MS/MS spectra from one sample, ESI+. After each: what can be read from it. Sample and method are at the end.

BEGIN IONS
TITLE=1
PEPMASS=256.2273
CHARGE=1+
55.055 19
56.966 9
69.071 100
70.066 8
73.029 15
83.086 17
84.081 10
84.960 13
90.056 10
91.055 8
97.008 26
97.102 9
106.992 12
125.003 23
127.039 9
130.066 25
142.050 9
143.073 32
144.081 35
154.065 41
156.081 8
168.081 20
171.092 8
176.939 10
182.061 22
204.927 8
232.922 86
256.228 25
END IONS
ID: Tentative composition C15H30NO2+. Much of the strong signal is not assigned to this ion. The spectrum may be mixed. tR 306 s. CE 55.

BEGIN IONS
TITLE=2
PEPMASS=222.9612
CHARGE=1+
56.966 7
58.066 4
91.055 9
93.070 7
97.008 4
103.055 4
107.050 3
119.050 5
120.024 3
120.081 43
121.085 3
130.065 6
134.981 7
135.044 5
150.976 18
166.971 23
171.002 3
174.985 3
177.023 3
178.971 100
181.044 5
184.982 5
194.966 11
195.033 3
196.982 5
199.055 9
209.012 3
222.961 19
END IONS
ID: Reads as inorganic or metal-containing ion. Confidence 0.80. tR 306 s. CE 55.

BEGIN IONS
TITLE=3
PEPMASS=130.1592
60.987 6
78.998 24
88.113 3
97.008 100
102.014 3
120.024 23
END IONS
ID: Tentative composition C8H20N+. Much of the strong signal is not assigned to this ion. The spectrum may be mixed. tR 306 s. CE 55.

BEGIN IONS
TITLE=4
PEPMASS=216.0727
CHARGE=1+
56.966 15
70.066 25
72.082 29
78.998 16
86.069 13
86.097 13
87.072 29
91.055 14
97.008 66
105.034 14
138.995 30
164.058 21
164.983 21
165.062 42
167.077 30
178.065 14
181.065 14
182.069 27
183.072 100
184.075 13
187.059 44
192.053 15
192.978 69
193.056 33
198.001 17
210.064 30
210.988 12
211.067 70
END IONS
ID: Low-mass fragments fit 164.058 C6H6N5O+. tR 307 s. CE 55.

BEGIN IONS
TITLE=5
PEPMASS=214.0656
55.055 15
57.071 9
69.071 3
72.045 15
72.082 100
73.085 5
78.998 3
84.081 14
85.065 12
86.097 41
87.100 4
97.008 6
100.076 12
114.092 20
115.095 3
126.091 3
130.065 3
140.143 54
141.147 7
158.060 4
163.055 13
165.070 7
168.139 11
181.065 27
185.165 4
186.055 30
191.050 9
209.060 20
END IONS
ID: Low-mass fragments fit 114.092 C6H12NO+, 100.076 C5H10NO+, 85.065 C5H9O+, 84.081 C5H10N+, 72.082 C4H10N+, 72.045 C3H6NO+. The spectrum may be mixed. tR 308 s. CE 55.

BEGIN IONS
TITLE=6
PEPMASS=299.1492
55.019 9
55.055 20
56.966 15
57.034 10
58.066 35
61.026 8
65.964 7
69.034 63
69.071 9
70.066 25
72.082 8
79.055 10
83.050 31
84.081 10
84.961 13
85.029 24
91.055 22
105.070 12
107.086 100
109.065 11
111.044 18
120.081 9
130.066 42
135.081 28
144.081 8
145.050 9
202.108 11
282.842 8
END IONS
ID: Low-mass fragments fit 135.081 C9H11O+, 130.066 C9H8N+, 120.081 C8H10N+, 111.044 C6H7O2+, 109.065 C7H9O+, 107.086 C8H11+, 105.070 C8H9+, 91.055 C7H7+, 85.029 C4H5O2+, 84.081 C5H10N+, 83.050 C5H7O+, 79.055 C6H7+, 72.082 C4H10N+, 70.066 C4H8N+, 69.071 C5H9+, 69.034 C4H5O+, 57.034 C3H5O+. Possible markers: 130.066 (indole methylene), 91.055 (benzyl or tropylium), 70.066 (proline immonium). tR 308 s. CE 55.

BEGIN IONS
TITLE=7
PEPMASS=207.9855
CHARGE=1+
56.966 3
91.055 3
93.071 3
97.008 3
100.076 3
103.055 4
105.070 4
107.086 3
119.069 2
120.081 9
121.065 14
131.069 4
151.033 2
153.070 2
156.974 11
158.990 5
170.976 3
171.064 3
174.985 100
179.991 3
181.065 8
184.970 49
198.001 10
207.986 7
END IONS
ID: Reads as inorganic or metal-containing ion. Confidence 0.80. tR 308 s. CE 55.

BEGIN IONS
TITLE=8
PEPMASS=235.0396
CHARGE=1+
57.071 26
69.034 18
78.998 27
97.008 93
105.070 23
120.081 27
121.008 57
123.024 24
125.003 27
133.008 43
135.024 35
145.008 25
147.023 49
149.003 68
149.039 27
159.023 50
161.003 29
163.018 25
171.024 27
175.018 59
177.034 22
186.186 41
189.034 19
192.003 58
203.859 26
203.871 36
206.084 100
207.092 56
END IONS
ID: Likely calcium adduct ion: CaC9H11N2O3+. Confidence 0.53. tR 309 s. CE 55.

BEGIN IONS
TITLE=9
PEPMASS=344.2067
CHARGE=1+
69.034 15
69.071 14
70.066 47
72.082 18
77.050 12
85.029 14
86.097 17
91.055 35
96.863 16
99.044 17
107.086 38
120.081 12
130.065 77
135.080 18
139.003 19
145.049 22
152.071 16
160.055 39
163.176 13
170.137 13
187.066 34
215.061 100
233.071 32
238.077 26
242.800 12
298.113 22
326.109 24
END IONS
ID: Tentative composition C17H30NO6+. The call may need more than this one scan. Confidence 0.53. tR 309 s. CE 55.
Peaks:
  m/z 69.034 C4H5O+
  m/z 69.071 C5H9+
  m/z 70.066 C4H8N+
  m/z 72.082 C4H10N+
  m/z 85.029 C4H5O2+
  m/z 86.097 C5H12N+
  m/z 91.055 C7H7+
  m/z 99.044 C5H7O2+
  m/z 107.086 C8H11+
  m/z 120.081 C8H10N+
  m/z 130.065 C9H8N+
  m/z 135.080 C9H11O+
  m/z 145.049 C6H9O4+ loss of C11H21NO2
  m/z 152.071 C8H10NO2+ loss of C9H20O4

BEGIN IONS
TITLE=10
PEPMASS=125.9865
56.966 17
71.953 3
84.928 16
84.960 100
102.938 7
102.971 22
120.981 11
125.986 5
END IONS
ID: Likely calcium adduct ion: CaC3H4NO2+. Confidence 0.65. tR 309 s. CE 55.

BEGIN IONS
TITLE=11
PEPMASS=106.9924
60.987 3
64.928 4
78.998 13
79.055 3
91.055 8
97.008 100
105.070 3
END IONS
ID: Likely aluminium adduct ion: AlCH4O4+. Confidence 0.80. tR 309 s. CE 55.

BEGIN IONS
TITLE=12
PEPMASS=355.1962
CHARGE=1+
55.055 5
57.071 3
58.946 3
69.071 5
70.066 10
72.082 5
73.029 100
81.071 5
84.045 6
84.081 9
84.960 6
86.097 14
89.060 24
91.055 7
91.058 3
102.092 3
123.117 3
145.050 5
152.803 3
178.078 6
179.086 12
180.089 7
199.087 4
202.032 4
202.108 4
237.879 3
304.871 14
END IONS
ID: Low-mass fragments fit 91.055 C7H7+, 89.060 C4H9O2+, 86.097 C5H12N+, 84.081 C5H10N+, 84.045 C4H6NO+, 81.071 C6H9+, 73.029 C3H5O2+, 70.066 C4H8N+. Possible markers: 89.060 (polyethylene glycol unit). tR 309 s. CE 55.

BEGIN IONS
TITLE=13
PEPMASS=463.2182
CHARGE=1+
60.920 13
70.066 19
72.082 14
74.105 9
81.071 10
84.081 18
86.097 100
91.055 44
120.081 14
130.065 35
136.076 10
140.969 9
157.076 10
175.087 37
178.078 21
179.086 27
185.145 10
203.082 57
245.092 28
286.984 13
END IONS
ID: Low-mass fragments fit 136.076 C8H10NO+, 130.065 C9H8N+, 120.081 C8H10N+, 91.055 C7H7+, 86.097 C5H12N+, 84.081 C5H10N+, 81.071 C6H9+, 72.082 C4H10N+, 70.066 C4H8N+. Possible markers: 130.065 (indole methylene), 91.055 (benzyl or tropylium), 86.097 (leucine or isoleucine immonium). tR 309 s. CE 55.

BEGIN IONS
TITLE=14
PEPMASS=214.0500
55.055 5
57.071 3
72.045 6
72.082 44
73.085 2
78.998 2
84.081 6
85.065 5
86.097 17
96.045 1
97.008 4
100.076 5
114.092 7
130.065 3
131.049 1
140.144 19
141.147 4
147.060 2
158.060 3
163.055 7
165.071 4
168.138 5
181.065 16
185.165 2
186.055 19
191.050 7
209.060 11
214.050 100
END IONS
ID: The ion is C12H8NO3+. A better scan would help confirm this. The spectrum may be mixed. tR 310 s. CE 55.

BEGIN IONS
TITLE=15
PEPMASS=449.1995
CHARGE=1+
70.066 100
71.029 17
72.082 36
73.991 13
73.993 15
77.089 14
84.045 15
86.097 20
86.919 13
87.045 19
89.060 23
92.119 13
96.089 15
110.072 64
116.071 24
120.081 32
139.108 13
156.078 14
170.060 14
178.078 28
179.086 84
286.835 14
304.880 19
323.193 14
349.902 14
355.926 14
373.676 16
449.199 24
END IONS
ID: Low-mass fragments fit 156.078 C6H10N3O2+, 120.081 C8H10N+, 116.071 C5H10NO2+, 110.072 C5H8N3+, 89.060 C4H9O2+, 87.045 C4H7O2+, 86.097 C5H12N+, 84.045 C4H6NO+, 72.082 C4H10N+, 70.066 C4H8N+. Possible markers: 120.081 (phenylalanine immonium), 110.072 (histidine immonium), 89.060 (polyethylene glycol unit). tR 312 s. CE 55.

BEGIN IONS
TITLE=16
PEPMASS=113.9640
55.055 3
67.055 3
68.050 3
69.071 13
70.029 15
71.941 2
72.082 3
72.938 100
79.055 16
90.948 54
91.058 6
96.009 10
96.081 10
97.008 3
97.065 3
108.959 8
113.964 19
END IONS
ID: Likely iron adduct ion: FeC2H4NO+. Confidence 0.97. The spectrum may be mixed. tR 313 s. CE 55.

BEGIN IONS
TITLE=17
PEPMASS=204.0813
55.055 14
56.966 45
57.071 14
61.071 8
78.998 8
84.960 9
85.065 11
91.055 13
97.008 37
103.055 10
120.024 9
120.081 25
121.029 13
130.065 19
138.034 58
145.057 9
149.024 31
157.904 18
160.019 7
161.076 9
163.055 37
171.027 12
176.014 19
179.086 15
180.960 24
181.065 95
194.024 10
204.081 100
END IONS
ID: Low-mass fragments fit 85.065 C5H9O+. tR 314 s. CE 55.

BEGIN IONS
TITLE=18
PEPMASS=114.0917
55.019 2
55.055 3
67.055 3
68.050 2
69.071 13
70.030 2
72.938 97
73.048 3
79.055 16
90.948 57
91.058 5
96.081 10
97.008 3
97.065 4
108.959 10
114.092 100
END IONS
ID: Tentative composition C6H12NO+. Possibly formed in the source. The spectrum may be mixed. tR 315 s. CE 55.

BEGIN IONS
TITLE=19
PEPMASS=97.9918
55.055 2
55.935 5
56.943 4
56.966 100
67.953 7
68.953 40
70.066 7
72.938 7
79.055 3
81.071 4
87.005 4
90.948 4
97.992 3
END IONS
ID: Reads as inorganic or metal-containing ion. Confidence 0.80. The spectrum may be mixed. tR 315 s. CE 55.

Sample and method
Sample origin: Bacteroides fragilis
Mass spectrometer: Thermo Q-Exactive HF
Preparation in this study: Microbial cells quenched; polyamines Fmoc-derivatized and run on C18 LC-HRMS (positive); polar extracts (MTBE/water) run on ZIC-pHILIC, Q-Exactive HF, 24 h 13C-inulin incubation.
Treatment: 13C-labelled inulin tracer
Strain: ATCC 25285
Method: Fmoc-derivatization-LC-HRMS
Time: 24 h
Material: microbial cells
Data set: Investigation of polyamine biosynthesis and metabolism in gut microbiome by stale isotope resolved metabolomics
